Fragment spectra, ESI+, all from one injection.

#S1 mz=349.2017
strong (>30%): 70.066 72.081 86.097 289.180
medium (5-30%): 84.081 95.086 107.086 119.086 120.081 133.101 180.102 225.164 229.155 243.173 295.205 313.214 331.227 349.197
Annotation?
Neutral losses: C2H4O2 to 289.180. Small ions: 133.101 C10H13+, 120.081 C8H10N+, 119.086 C9H11+, 107.086 C8H11+, 95.086 C7H11+, 86.097 C5H12N+, 84.081 C5H10N+, 72.081 C4H10N+, 70.066 C4H8N+. Retention time: 162 s.

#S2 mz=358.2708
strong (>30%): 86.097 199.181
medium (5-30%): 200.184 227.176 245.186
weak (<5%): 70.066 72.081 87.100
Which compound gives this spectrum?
Ion C18H36N3O4+, likely [M+H]+ of C18H35N3O4; structure open. Retention time: 154 s.
Chance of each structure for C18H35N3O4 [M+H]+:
- Leu-leu-leu, CC(C)CC(N)C(=O)NC(CC(C)C)C(=O)NC(CC(C)C)C(=O)O (0.15)
- Ile-Ile-Ile, CCC(C)C(N)C(=O)NC(C(=O)NC(C(=O)O)C(C)CC)C(C)CC (0.04)
- other (0.81)
Fragment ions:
- 245.186 C12H25N2O3+
- 227.176 C12H23N2O2+
- 199.181 C11H23N2O+
- 86.097 C5H12N+
- 70.066 C4H8N+

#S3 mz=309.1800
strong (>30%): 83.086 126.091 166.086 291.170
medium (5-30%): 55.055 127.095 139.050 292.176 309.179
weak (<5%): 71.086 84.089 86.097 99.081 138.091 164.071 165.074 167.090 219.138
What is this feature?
Best ion formula, uncertain: C16H25N2O4+. A better scan would help confirm this. Retention time: 156 s.
Chance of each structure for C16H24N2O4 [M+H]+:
- COC(=O)C(CC(C)C)NC(=O)C(N)Cc1ccc(O)cc1 (in silico) (0.12)
- other (0.88)
Fragment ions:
- 309.179 precursor
- 291.170 C16H23N2O3+ (H2O lost)
- 219.138 C14H19O2+ (C2H6N2O2 lost)
- 166.086 C9H12NO2+
- 139.050 C6H7N2O2+
- 126.091 C7H12NO+
- 83.086 C6H11+
- 71.086 C5H11+
- 55.055 C4H7+

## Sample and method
Source: Rattus norvegicus
Instrument: Q Exactive
Preparation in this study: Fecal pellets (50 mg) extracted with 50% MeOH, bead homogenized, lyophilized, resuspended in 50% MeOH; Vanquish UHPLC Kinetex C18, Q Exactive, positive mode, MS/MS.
Material: feces
Data set: ONR RatStudy
Repository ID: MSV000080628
